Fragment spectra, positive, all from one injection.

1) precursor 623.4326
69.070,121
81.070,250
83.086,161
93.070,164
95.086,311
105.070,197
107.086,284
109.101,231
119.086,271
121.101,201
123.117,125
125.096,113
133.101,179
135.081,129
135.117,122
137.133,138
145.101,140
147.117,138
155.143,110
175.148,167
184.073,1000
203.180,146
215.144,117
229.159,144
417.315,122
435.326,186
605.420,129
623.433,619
Formula candidates: C39H59O6+ (score 0.55, explains 100%). If right, neutral C39H58O6, [M+H]+. Assuming C39H59O6+: main product ions: 605.420 C39H57O5+, 435.326 C30H43O2+, 417.315 C30H41O+, 229.159 C16H21O+, 215.144 C15H19O+, 203.180 C15H23+, 175.148 C13H19+, 155.143 C10H19O+, 147.117 C11H15+, 145.101 C11H13+, 137.133 C10H17+, 135.117 C10H15+, 135.081 C9H11O+, 123.117 C9H15+, 119.086 C9H11+, 109.101 C8H13+, 107.086 C8H11+, 105.070 C8H9+, 95.086 C7H11+, 93.070 C7H9+, 83.086 C6H11+, 81.070 C6H9+, 69.070 C5H9+. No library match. Retention time: 5.5 min.

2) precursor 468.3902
57.070,266 C4H9+
69.070,58 C5H9+
71.086,265 C5H11+
73.065,60 C4H9O+
81.070,57 C6H9+
83.086,44 C6H11+
85.101,196 C6H13+
87.044,32
89.060,1000
93.070,39
95.086,68 C7H11+
97.101,66 C7H13+
99.117,32
107.085,31
109.101,58 C8H13+
111.117,38
117.091,34
121.101,39
133.086,473
177.112,132
215.090,62
257.248,64 C16H33O2+
283.175,106 C12H27O7+
447.348,43
451.366,123 C24H51O7+ (NH3 lost)
[M+NH4]+ of C24H50O7; a weak lead is Hexaethylene glycol monododecyl ether, CCCCCCCCCCCCOCCOCCOCCOCCOCCOCCO or something close to it. Class: Organooxygen compounds. Confidence 0.56. Retention time: 5.5 min.
Possible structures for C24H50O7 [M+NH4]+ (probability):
- Hexaethylene glycol monododecyl ether, CCCCCCCCCCCCOCCOCCOCCOCCOCCOCCO (56%)
- none of these (44%)

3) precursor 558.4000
55.055,127 C4H7+
57.070,214 C4H9+
67.055,205 C5H7+
69.070,163 C5H9+
71.086,194 C5H11+
81.070,353 C6H9+
83.086,179 C6H11+
85.101,99 C6H13+
89.060,480
93.070,170 C7H9+
95.086,335 C7H11+
97.101,366 C7H13+
107.086,225 C8H11+
109.101,276 C8H13+
121.101,149
125.096,454
133.086,191
135.117,105 C10H15+
169.122,105 C10H17O2+
183.138,242 C11H19O2+
189.112,335 C9H17O4+
227.128,1000 C12H19O4+
245.138,457 C12H21O5+
251.237,111 C17H31O+
279.232,300 C18H31O2+
353.269,249 C21H37O4+
447.349,110 C28H47O4+
523.363,498 C30H51O7+ (H2O + NH3 lost)
Ion formula probably C30H56NO8+. Retention time: 5.4 min.

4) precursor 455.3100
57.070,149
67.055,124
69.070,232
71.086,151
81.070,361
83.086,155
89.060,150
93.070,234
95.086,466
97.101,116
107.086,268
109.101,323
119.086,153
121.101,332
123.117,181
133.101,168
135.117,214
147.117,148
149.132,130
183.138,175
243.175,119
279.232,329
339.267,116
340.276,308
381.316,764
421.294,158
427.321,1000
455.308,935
Low-mass fragments fit 149.132 C11H17+, 147.117 C11H15+, 135.117 C10H15+, 123.117 C9H15+, 119.086 C9H11+, 109.101 C8H13+, 107.086 C8H11+, 97.101 C7H13+, 95.086 C7H11+, 93.070 C7H9+, 89.060 C4H9O2+, 83.086 C6H11+, 81.070 C6H9+, 71.086 C5H11+, 69.070 C5H9+, 67.055 C5H7+, 57.070 C4H9+. Often a marker: 89.060 (polyethylene glycol unit); isomers are possible. Formula: undetermined. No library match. Retention time: 5.4 min.

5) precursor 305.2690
57.070,111 C4H9+
71.086,73 C5H11+
81.070,47 C6H9+
85.101,47 C6H13+
89.060,1000
91.054,47 C7H7+
95.086,43 C7H11+
107.070,68 C4H11O3+
107.086,33
109.101,31
121.101,36
133.086,109
137.060,56
151.097,540 C6H15O4+
191.179,52 C14H23+
[M+H]+ of C17H36O4; a weak lead is 2-[2-(2-undecoxyethoxy)ethoxy]ethanol, CCCCCCCCCCCOCCOCCOCCO or something close to it. Class: Organooxygen compounds. Confidence 0.68. Retention time: 5.3 min.
Possible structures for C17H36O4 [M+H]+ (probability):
- 2-[2-(2-undecoxyethoxy)ethoxy]ethanol, CCCCCCCCCCCOCCOCCOCCO (68%)
- 2-[2-[2-(2-methyldecoxy)ethoxy]ethoxy]ethanol, CCCCCCCCC(C)COCCOCCOCCO (4%)
- none of these (28%)

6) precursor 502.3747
57.070,218 C4H9+
69.070,57 C5H9+
71.086,428 C5H11+
81.070,78 C6H9+
83.086,47 C6H11+
85.101,255 C6H13+
87.044,78 C4H7O2+
89.060,1000
93.070,92 C7H9+
95.086,99 C7H11+
107.086,49 C8H11+
109.101,63 C8H13+
121.065,478 C8H9O+
121.101,44
133.086,562
135.081,43 C9H11O+
135.117,45 C10H15+
147.081,92 C10H11O+
149.096,48 C10H13O+
165.091,369 C10H13O2+
177.112,175
209.118,138 C12H17O3+
247.206,220 C17H27O+
291.231,263
359.207,377 C18H31O7+
447.346,59
467.319,46
485.347,171 C27H49O7+ (NH3 lost)
[M+NH4]+ of C27H48O7; a weak lead is CCCCCCCCCc1ccc(OCCOCCOCCOCCOCCOCCO)cc1 or something close to it. Confidence 0.52. Retention time: 5.4 min.
Possible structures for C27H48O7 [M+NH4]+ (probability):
- CCCCCCCCCc1ccc(OCCOCCOCCOCCOCCOCCO)cc1 (19%)
- CCCCCCC(C)(C)c1ccc(OCCOCCOCCOCCOCCOCCO)cc1 (6%)
- CCCCCCCCCc1ccccc1OCCOCCOCCOCCOCCOCCO (3%)
- none of these (72%)

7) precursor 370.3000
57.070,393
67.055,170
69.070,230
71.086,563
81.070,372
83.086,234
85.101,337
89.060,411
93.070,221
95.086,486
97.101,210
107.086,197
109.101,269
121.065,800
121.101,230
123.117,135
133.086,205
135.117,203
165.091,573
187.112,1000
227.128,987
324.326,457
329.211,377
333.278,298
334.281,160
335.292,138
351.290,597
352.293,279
Low-mass fragments fit 135.117 C10H15+, 123.117 C9H15+, 109.101 C8H13+, 107.086 C8H11+, 97.101 C7H13+, 95.086 C7H11+, 93.070 C7H9+, 89.060 C4H9O2+, 85.101 C6H13+, 83.086 C6H11+, 81.070 C6H9+, 71.086 C5H11+, 69.070 C5H9+, 67.055 C5H7+, 57.070 C4H9+. Often a marker: 89.060 (polyethylene glycol unit); isomers are possible. Formula: undetermined. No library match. Retention time: 5.4 min.

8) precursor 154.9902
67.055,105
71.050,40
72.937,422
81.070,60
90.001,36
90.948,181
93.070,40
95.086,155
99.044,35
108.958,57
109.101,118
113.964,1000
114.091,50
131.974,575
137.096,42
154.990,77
Reads as iron adduct ion (FeC4H7N2O+). Confidence 0.96. Retention time: 5.4 min.

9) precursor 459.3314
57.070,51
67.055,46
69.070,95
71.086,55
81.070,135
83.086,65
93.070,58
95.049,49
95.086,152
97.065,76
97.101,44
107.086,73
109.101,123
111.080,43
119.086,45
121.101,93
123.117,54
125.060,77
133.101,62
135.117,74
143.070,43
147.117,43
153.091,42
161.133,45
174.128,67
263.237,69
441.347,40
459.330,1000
Formula candidates: C25H47O7+ (score 0.62, explains 95%). If right, neutral C25H46O7, [M+H]+. Assuming C25H47O7+: main product ions: 263.237 C18H31O+, 161.133 C12H17+, 153.091 C9H13O2+, 147.117 C11H15+, 143.070 C7H11O3+, 135.117 C10H15+, 125.060 C7H9O2+, 123.117 C9H15+, 119.086 C9H11+, 111.080 C7H11O+, 109.101 C8H13+, 107.086 C8H11+, 97.101 C7H13+, 97.065 C6H9O+, 95.086 C7H11+, 95.049 C6H7O+, 93.070 C7H9+, 83.086 C6H11+, 81.070 C6H9+, 71.086 C5H11+, 69.070 C5H9+, 67.055 C5H7+, 57.070 C4H9+. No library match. Retention time: 5.4 min.

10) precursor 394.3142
57.070,340 C4H9+
67.055,68 C5H7+
69.070,117 C5H9+
71.086,348 C5H11+
81.070,182 C6H9+
83.086,131 C6H11+
85.101,245 C6H13+
87.044,1000 C4H7O2+
89.060,514 C4H9O2+
93.070,75 C7H9+
95.086,168 C7H11+
97.101,65 C7H13+
107.086,91 C8H11+
109.101,104 C8H13+
111.117,49 C8H15+
121.101,75
123.117,63 C9H15+
133.086,224
133.101,75
135.117,65 C10H15+
145.101,74 C11H13+
147.117,67 C11H15+
151.096,98 C6H15O4+
157.101,70 C12H13+
159.117,80 C12H15+
195.123,330 C8H19O5+
291.252,68 C16H35O4+
377.330,118
Ion formula probably C20H44NO6+. Confidence 0.52. Retention time: 5.5 min.
Possible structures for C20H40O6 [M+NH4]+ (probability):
- methyl 3-[2-[2-(2-decoxyethoxy)ethoxy]ethoxy]propanoate, CCCCCCCCCCOCCOCCOCCOCCC(=O)OC (27%)
- 4-[2-[2-(2-decoxyethoxy)ethoxy]ethoxy]butanoic acid, CCCCCCCCCCOCCOCCOCCOCCCC(=O)O (3%)
- none of these (70%)

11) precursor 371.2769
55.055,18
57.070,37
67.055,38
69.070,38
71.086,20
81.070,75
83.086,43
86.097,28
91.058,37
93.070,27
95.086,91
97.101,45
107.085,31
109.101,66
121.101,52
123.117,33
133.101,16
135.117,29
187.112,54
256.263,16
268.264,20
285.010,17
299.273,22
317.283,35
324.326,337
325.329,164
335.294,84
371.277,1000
Ion formula probably C21H39O5+. This scan alone may not settle the call. Retention time: 5.3 min.

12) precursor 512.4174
57.070,295 C4H9+
59.050,67 C3H7O+
69.070,50 C5H9+
71.086,299 C5H11+
73.065,68 C4H9O+
81.070,70 C6H9+
83.086,62 C6H11+
85.101,203 C6H13+
87.044,39
89.060,1000 C4H9O2+
93.070,38
95.086,90 C7H11+
97.101,77 C7H13+
99.044,35
107.086,44 C8H11+
109.101,67 C8H13+
111.117,44 C8H15+
117.091,60 C6H13O2+
121.101,45
133.086,545
155.010,51
177.112,158 C8H17O4+
257.248,61 C16H33O2+
301.274,39
327.201,57 C14H31O8+
341.305,312
447.348,50
495.389,79 C26H55O8+ (NH3 lost)
[M+NH4]+ of C26H54O8; a weak lead is Dodecylheptaglycol, CCCCCCCCCCCCOCCOCCOCCOCCOCCOCCOCCO or something close to it. Class: Organooxygen compounds. Confidence 0.67. Retention time: 5.5 min.
Possible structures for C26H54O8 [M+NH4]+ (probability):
- Dodecylheptaglycol, CCCCCCCCCCCCOCCOCCOCCOCCOCCOCCOCCO (67%)
- none of these (33%)

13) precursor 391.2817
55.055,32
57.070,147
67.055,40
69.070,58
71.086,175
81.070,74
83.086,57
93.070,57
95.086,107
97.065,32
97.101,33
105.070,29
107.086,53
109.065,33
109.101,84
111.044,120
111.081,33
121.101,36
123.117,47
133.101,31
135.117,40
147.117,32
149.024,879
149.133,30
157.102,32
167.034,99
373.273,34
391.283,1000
Ion formula probably C22H40NaO4+. Retention time: 5.5 min.

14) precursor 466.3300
57.070,60 C4H9+
67.055,50 C5H7+
69.070,72 C5H9+
71.086,65 C5H11+
81.070,88 C6H9+
83.086,67 C6H11+
84.081,92 C5H10N+
88.022,57
93.070,64 C7H9+
95.049,44 C6H7O+
95.086,114 C7H11+
97.101,62 C7H13+
107.085,48 C8H11+
109.101,93 C8H13+
116.053,126
119.086,37
121.101,63
123.117,50 C9H15+
133.101,42
135.117,49 C10H15+
153.091,39
155.010,81 C3H8O5P+
294.315,1000 C20H40N+
295.319,87
312.326,494 C20H42NO+
392.293,54 C20H43NO4P+ (C3H6O2 lost)
448.318,218 C23H47NO5P+ (H2O lost)
466.329,333 precursor
Likely the lipid LPE O-18:1 (C23H48NO6P, [M+H]+). Confidence 0.83. Retention time: 5.5 min.

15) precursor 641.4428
57.070,210 C4H9+
69.070,179 C5H9+
71.086,163 C5H11+
81.070,495 C6H9+
83.086,205 C6H11+
93.070,240 C7H9+
95.086,761 C7H11+
97.101,163 C7H13+
105.070,168 C8H9+
107.086,381 C8H11+
109.101,459 C8H13+
119.086,148 C9H11+
121.101,257
123.117,163 C9H15+
125.096,167
133.101,189
135.080,151 C9H11O+
135.117,137 C10H15+
137.133,1000 C10H17+
145.101,137 C11H13+
155.143,401 C10H19O+
215.143,173 C15H19O+
229.159,244 C16H21O+
241.159,205 C17H21O+
253.195,228 C19H25+
435.327,302 C30H43O2+
453.336,183 C30H45O3+
623.430,173 C39H59O6+ (H2O lost)
Ion formula probably C39H61O7+. Another ion of the same compound would help confirm this. Confidence 0.78. Retention time: 5.5 min.

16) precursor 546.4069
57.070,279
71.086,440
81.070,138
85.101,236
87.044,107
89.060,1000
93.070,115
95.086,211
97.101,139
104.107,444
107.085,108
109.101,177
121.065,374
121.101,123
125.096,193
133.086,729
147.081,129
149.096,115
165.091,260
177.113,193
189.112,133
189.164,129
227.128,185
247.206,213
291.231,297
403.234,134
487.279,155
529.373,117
Low-mass fragments fit 109.101 C8H13+, 107.085 C8H11+, 104.107 C5H14NO+, 97.101 C7H13+, 95.086 C7H11+, 93.070 C7H9+, 89.060 C4H9O2+, 87.044 C4H7O2+, 85.101 C6H13+, 81.070 C6H9+, 71.086 C5H11+, 57.070 C4H9+. Often a marker: 104.107 (choline), 89.060 (polyethylene glycol unit); isomers are possible. Formula: undetermined. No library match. Retention time: 5.4 min.

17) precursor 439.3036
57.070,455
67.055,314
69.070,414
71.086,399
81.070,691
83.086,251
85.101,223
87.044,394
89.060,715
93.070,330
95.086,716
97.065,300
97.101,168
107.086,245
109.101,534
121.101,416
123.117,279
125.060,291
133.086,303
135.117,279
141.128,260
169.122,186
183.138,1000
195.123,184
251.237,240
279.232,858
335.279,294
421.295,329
Formula candidates: C25H43O6+ (score 0.74, explains 100%); C23H44NaO6+ (score 0.09, explains 100%). Assuming C25H43O6+: assigned ions: 421.295 C25H41O5+, 335.279 C18H39O5+, 279.232 C18H31O2+, 251.237 C17H31O+, 195.123 C8H19O5+, 183.138 C11H19O2+, 169.122 C10H17O2+, 141.128 C9H17O+, 135.117 C10H15+, 125.060 C7H9O2+, 123.117 C9H15+, 109.101 C8H13+, 107.086 C8H11+, 97.101 C7H13+, 97.065 C6H9O+, 95.086 C7H11+, 93.070 C7H9+, 87.044 C4H7O2+, 85.101 C6H13+, 83.086 C6H11+, 81.070 C6H9+, 71.086 C5H11+, 69.070 C5H9+, 67.055 C5H7+, 57.070 C4H9+. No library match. Retention time: 5.4 min.

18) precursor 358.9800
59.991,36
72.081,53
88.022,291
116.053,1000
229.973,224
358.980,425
Reads as aluminium adduct ion (AlC15H8O7S+). Confidence 0.62. Retention time: 5.5 min.

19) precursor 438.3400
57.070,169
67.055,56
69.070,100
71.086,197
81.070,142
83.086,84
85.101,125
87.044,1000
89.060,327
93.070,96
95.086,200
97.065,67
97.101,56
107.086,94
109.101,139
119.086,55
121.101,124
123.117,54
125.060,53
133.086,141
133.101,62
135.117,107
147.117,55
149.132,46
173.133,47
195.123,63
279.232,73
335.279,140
Low-mass fragments fit 147.117 C11H15+, 135.117 C10H15+, 123.117 C9H15+, 119.086 C9H11+, 109.101 C8H13+, 107.086 C8H11+, 97.101 C7H13+, 95.086 C7H11+, 93.070 C7H9+, 89.060 C4H9O2+, 87.044 C4H7O2+, 85.101 C6H13+, 83.086 C6H11+, 81.070 C6H9+, 71.086 C5H11+, 69.070 C5H9+, 67.055 C5H7+, 57.070 C4H9+. Often a marker: 89.060 (polyethylene glycol unit); isomers are possible. Formula candidates: C22H48NO7+ (score 0.27, explains 96%). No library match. Retention time: 5.5 min.

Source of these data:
Sample origin: Homo sapiens
Mass spectrometer: Q Exactive
Study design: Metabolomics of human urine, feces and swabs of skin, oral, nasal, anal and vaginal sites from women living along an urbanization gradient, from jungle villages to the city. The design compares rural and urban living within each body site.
Extract: ethanol-water (9:1)
Method: C18 positive ESI, Q Exactive
Material: vagina
Clinical group: healthy
Dataset: Amerindians UrbanizationGradient
